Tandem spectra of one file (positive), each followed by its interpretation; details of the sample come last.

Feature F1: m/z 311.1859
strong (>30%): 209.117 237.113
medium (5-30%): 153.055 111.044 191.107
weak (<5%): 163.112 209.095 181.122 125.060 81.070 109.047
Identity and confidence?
C17H27O5+; most likely C17H26O5 as [M+H]+. No structure assigned. Confidence 0.89. Observed at 8.9 min.
Peaks: m/z 237.113 C13H17O4+ loss of C4H10O | m/z 209.117 C12H17O3+ loss of C5H10O2 | m/z 191.107 C12H15O2+ loss of C5H12O3 | m/z 153.055 C8H9O3+ loss of C9H18O2 | m/z 111.044 C6H7O2+

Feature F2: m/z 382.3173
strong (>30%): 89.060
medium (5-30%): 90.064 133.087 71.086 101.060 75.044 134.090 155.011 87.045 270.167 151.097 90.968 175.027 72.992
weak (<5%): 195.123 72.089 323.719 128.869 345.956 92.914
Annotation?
Small ions: 101.060 C5H9O2+, 89.060 C4H9O2+, 75.044 C3H7O2+, 72.992 C2HO3+, 71.086 C5H11+. Commonly read as 89.060 (polyethylene glycol unit), though other structures fit. No confident formula. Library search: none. Observed at 8.7 min.

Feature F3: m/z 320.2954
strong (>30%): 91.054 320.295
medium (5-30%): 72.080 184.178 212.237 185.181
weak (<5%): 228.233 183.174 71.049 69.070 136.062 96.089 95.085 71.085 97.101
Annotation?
C21H38NO+; most likely C21H38NO as [M]+. No structure assigned. Likely class: Benzene and substituted derivatives. Confidence 0.89. Observed at 8.6 min.
Peaks: m/z 320.295 C21H38NO+ precursor | m/z 228.233 C14H30NO+ loss of C7H8 | m/z 212.237 C14H30N+ loss of C7H8O | m/z 91.054 C7H7+ | m/z 72.080 C4H10N+
Chance of each structure for C21H38NO [M]+: 0.30 benzyl-(2-hydroxydodecyl)-dimethylazanium, CCCCCCCCCCC(O)C[N+](C)(C)Cc1ccccc1 | 0.06 benzyl-(3-hydroxydodecyl)-dimethylazanium, CCCCCCCCCC(O)CC[N+](C)(C)Cc1ccccc1 | 0.64 other

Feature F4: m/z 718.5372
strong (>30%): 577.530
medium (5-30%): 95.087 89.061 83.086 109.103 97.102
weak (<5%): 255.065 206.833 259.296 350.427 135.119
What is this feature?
Tentative formulas, best first: C39H77NO8P+ 0.09. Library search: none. Observed at 9.0 min.

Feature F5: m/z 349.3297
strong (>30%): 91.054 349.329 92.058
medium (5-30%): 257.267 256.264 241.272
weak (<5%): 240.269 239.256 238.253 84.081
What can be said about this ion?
C23H42NO+; most likely C23H42NO as [M]+. No structure assigned. What was isolated is the M+1 isotope of that ion. Confidence 0.72. Observed at 8.5 min.

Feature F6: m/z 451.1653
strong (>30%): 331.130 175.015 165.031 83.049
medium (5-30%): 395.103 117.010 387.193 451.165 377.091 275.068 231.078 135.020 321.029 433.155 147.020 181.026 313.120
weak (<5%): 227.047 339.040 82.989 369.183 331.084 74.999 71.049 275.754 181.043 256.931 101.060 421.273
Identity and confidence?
Tentative composition C19H33O8P2+. Confidence 0.61. Observed at 8.5 min.
Peaks: m/z 451.165 C19H33O8P2+ precursor | m/z 433.155 C19H31O7P2+ loss of H2O | m/z 395.103 C15H25O8P2+ loss of C4H8 | m/z 377.091 C15H23O7P2+ loss of C4H10O | m/z 339.040 C11H17O8P2+ loss of C8H16 | m/z 321.029 C11H15O7P2+ loss of C8H18O | m/z 313.120 C15H22O5P+ loss of C4H11O3P | m/z 231.078 C10H16O4P+ | m/z 227.047 C10H12O4P+ | m/z 181.026 C5H10O5P+ | m/z 175.015 C6H8O4P+ | m/z 165.031 C5H10O4P+ | m/z 147.020 C5H8O3P+ | m/z 135.020 C4H8O3P+ | m/z 83.049 C5H7O+

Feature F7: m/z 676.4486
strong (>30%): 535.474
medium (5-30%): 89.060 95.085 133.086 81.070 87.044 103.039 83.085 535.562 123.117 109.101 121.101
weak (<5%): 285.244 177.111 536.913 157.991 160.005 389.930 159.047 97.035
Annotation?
Small ions: 133.086 C6H13O3+, 123.117 C9H15+, 121.101 C9H13+, 109.101 C8H13+, 103.039 C4H7O3+, 95.085 C7H11+, 89.060 C4H9O2+, 87.044 C4H7O2+, 83.085 C6H11+, 81.070 C6H9+. Commonly read as 89.060 (polyethylene glycol unit), though other structures fit. No confident formula. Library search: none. Observed at 8.9 min.

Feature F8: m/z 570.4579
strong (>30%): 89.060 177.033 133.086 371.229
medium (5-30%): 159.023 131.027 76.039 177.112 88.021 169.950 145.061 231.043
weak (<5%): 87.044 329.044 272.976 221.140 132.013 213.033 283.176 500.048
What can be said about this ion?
Tentative composition C29H64NO9+. Confidence 0.53. Observed at 8.9 min.
Peaks: m/z 177.112 C8H17O4+ | m/z 133.086 C6H13O3+ | m/z 89.060 C4H9O2+ | m/z 87.044 C4H7O2+

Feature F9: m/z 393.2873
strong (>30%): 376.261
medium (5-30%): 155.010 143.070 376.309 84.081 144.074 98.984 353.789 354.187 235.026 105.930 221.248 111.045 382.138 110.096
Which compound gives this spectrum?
Tentative composition C21H37N4O3+. This scan alone may not settle the call. Observed at 8.9 min.

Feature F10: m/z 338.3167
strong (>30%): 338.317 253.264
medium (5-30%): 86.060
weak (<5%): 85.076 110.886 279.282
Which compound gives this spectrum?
Tentative formulas, best first: C20H40N3O+ 0.70. Top candidate: [M+H]+ of C20H39N3O. Assuming C20H40N3O+: peaks explained: 253.264 C16H33N2+, 86.060 C4H8NO+, 85.076 C4H9N2+. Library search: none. Observed at 8.9 min.

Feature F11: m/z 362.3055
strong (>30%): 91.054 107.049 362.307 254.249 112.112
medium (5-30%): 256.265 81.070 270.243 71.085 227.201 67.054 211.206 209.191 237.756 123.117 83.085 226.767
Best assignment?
C23H40NO2+; most likely C23H40NO2 as [M]+. No structure assigned. Confidence 0.71. Observed at 8.6 min.
Peaks: m/z 362.307 C23H40NO2+ precursor | m/z 270.243 C16H32NO2+ loss of C7H8 | m/z 227.201 C14H27O2+ loss of C9H13N | m/z 211.206 C14H27O+ loss of C9H13NO | m/z 123.117 C9H15+ | m/z 112.112 C7H14N+ | m/z 107.049 C7H7O+ | m/z 91.054 C7H7+ | m/z 83.085 C6H11+ | m/z 81.070 C6H9+ | m/z 71.085 C5H11+ | m/z 67.054 C5H7+

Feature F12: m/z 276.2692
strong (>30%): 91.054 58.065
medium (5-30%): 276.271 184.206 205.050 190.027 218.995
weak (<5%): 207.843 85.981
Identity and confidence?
Likely Benzyl-dimethyl-decylammonium, CCCCCCCCCC[N+](C)(C)Cc1ccccc1 or a close isomer (C19H34N, [M]+). Likely class: Benzene and substituted derivatives. Confidence 0.74. Observed at 8.8 min.
Peaks: m/z 276.271 C19H34N+ precursor | m/z 184.206 C12H26N+ loss of C7H8 | m/z 91.054 C7H7+ loss of C12H27N | m/z 58.065 C3H8N+
Chance of each structure for C19H34N [M]+: 0.74 Benzyl-dimethyl-decylammonium, CCCCCCCCCC[N+](C)(C)Cc1ccccc1 | 0.26 other

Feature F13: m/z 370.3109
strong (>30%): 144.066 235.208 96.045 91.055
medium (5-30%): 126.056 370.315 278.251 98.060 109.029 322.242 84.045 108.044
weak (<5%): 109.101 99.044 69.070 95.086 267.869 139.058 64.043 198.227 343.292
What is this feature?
Tentative composition C25H40NO+. Another ion of the same compound would help confirm this. Observed at 8.7 min.

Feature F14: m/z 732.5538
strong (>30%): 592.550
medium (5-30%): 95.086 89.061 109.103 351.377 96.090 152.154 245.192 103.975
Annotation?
Tentative composition C40H79NO8P+. This scan alone may not settle the call. Observed at 8.5 min.

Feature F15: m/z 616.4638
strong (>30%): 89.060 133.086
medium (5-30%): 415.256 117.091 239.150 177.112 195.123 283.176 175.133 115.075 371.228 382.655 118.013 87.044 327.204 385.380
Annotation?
Tentatively CCCCCCCCCCOCCOCCOCCOCCOCCOCCOCCOCCOCCOCCO or a related isomer (C30H62O11, [M+NH4]+). Likely class: Organooxygen compounds. Confidence 0.51. Observed at 8.9 min.
Peaks: m/z 371.228 C16H35O9+ | m/z 283.176 C12H27O7+ | m/z 195.123 C8H19O5+ | m/z 177.112 C8H17O4+ | m/z 175.133 C9H19O3+ | m/z 133.086 C6H13O3+ | m/z 117.091 C6H13O2+ | m/z 115.075 C6H11O2+ | m/z 89.060 C4H9O2+ | m/z 87.044 C4H7O2+
Chance of each structure for C30H62O11 [M+NH4]+: 0.33 CCCCCCCCCCOCCOCCOCCOCCOCCOCCOCCOCCOCCOCCO | 0.67 other

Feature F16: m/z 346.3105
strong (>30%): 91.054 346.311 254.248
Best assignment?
C23H40NO+; most likely C23H40NO as [M]+. No structure assigned. Likely class: Benzene and substituted derivatives. Confidence 0.89. Observed at 8.7 min.
Peaks: m/z 346.311 C23H40NO+ precursor | m/z 254.248 C16H32NO+ loss of C7H8 | m/z 91.054 C7H7+
Chance of each structure for C23H40NO [M]+: 0.06 CC(=O)CCCCCCCCCCCC[N+](C)(C)Cc1ccccc1 | 0.04 CCCCCCCCCCCC(=O)CC[N+](C)(C)Cc1ccccc1 (in silico) | 0.03 CCCCCCCCC(=O)CCCCC[N+](C)(C)Cc1ccccc1 (in silico) | 0.87 other

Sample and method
Organism or sample type: Escherichia coli
Acquired on: Orbitrap ID-X
This injection: method: Orbitrap ID-X LC-MS/MS; medium: M20; extract: methanol pellet extraction
Dataset: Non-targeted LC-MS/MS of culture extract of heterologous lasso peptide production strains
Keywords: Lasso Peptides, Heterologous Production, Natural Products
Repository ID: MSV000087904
